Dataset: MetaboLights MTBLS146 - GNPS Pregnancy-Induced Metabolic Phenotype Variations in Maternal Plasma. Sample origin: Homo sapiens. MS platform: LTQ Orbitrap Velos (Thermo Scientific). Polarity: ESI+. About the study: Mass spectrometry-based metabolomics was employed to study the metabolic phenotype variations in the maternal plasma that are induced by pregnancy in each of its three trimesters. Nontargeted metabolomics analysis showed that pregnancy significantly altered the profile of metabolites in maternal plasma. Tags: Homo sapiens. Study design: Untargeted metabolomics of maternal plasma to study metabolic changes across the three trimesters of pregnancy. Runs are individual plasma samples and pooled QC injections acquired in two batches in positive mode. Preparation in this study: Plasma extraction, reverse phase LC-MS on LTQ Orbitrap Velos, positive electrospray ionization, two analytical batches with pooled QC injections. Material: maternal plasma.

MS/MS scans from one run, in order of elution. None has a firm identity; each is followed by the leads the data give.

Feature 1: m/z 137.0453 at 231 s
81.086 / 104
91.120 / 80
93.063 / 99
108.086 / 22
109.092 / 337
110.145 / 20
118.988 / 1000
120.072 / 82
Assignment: Ion formula probably C5H5N4O+. A better scan would help confirm this. Much of the strong signal is not assigned to this ion.

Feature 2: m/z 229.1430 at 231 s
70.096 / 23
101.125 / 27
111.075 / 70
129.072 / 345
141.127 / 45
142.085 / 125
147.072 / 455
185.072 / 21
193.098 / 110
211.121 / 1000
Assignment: Ion formula probably C12H21O4+. A better scan would help confirm this. Much of the strong signal is not assigned to this ion.

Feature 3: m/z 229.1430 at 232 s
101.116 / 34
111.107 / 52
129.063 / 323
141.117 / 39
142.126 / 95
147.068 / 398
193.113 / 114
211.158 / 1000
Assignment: Ion formula probably C12H21O4+. A better scan would help confirm this. Much of the strong signal is not assigned to this ion.

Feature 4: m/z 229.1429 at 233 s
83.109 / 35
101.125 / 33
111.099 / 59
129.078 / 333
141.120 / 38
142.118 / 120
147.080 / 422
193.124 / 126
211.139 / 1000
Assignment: Ion formula probably C12H21O4+. A better scan would help confirm this. Much of the strong signal is not assigned to this ion.

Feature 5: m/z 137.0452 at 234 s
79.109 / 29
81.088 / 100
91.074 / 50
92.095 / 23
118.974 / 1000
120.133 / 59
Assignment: Ion formula probably C5H5N4O+. A better scan would help confirm this. Much of the strong signal is not assigned to this ion.

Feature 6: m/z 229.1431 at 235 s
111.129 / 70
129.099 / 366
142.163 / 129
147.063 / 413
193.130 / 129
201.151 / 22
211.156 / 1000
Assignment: Ion formula probably C12H21O4+. A better scan would help confirm this. Much of the strong signal is not assigned to this ion.

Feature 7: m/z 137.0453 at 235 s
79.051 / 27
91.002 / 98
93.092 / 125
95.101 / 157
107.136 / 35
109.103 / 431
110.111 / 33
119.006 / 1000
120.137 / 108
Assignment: Ion formula probably C5H5N4O+. A better scan would help confirm this. Much of the strong signal is not assigned to this ion.

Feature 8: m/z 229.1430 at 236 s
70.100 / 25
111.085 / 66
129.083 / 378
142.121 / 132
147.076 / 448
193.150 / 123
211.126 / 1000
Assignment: Ion formula probably C12H21O4+. A better scan would help confirm this. Much of the strong signal is not assigned to this ion.

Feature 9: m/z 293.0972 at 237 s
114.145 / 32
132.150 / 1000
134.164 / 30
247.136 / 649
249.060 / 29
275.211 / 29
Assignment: Ion formula probably C10H17N2O8+. This ion alone may not settle the call. Much of the strong signal is not assigned to this ion.

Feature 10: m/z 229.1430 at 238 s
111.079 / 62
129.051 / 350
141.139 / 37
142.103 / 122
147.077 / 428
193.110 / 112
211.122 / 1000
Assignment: Ion formula probably C12H21O4+. A better scan would help confirm this. Much of the strong signal is not assigned to this ion.

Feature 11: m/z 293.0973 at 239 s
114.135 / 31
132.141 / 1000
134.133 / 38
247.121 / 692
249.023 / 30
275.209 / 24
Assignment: Ion formula probably C10H17N2O8+. This ion alone may not settle the call. Much of the strong signal is not assigned to this ion.

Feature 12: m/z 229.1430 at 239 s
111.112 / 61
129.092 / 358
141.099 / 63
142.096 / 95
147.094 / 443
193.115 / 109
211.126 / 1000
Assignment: Ion formula probably C12H21O4+. A better scan would help confirm this. Much of the strong signal is not assigned to this ion.

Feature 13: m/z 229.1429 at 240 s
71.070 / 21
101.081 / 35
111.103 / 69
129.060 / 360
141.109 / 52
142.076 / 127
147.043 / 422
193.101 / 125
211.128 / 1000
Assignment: Ion formula probably C12H21O4+. A better scan would help confirm this. Much of the strong signal is not assigned to this ion.

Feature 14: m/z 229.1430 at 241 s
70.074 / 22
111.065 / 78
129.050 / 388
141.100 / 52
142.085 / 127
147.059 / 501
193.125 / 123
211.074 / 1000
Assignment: Ion formula probably C12H21O4+. A better scan would help confirm this. Much of the strong signal is not assigned to this ion.

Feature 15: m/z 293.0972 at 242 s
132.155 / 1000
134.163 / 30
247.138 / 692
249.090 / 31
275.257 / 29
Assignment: Ion formula probably C10H17N2O8+. This ion alone may not settle the call. Much of the strong signal is not assigned to this ion.

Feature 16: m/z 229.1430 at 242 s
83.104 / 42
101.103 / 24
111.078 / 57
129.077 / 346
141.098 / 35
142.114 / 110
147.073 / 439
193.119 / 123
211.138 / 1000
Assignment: Ion formula probably C12H21O4+. A better scan would help confirm this. Much of the strong signal is not assigned to this ion.

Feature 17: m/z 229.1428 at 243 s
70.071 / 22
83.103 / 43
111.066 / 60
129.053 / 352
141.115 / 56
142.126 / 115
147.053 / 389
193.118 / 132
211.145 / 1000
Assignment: Ion formula probably C12H21O4+. A better scan would help confirm this. Much of the strong signal is not assigned to this ion.

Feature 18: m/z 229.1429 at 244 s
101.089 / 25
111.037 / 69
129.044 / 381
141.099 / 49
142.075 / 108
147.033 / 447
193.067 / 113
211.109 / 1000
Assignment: Ion formula probably C12H21O4+. A better scan would help confirm this. Much of the strong signal is not assigned to this ion.

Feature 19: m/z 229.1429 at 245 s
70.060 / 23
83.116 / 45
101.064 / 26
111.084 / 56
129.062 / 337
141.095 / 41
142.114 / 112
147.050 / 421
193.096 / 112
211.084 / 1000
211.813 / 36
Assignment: Ion formula probably C12H21O4+. A better scan would help confirm this. Much of the strong signal is not assigned to this ion.

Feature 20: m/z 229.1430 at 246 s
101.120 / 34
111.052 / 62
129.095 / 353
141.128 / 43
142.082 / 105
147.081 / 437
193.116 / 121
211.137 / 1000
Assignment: Ion C12H21O4+, likely [M+H]+ of C12H20O4; structure open. Much of the strong signal is not assigned to this ion.

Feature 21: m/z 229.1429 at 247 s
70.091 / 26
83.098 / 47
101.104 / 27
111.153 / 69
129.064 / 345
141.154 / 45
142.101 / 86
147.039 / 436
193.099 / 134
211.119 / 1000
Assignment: Ion formula probably C12H21O4+. A better scan would help confirm this. Much of the strong signal is not assigned to this ion.

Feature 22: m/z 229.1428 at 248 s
70.099 / 21
101.112 / 32
111.052 / 57
129.052 / 343
141.120 / 40
142.083 / 93
147.063 / 458
193.104 / 112
211.131 / 1000 C12H19O3+ loss of H2O
Assignment: Ion formula probably C12H21O4+. A better scan would help confirm this. (p = 0.84)
